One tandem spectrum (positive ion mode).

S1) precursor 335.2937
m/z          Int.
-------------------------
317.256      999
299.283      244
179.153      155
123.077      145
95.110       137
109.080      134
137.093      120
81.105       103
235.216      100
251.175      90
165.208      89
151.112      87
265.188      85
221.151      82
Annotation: Ion formula C22H39O2+; adduct and structure open. A better scan would help confirm this. Some main peaks are unassigned, so the spectrum may be mixed. RT = 462 s

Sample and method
Organism: Homo sapiens
Material: plasma
Method: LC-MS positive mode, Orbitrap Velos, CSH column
Extract: modified Folch chloroform/methanol
Title: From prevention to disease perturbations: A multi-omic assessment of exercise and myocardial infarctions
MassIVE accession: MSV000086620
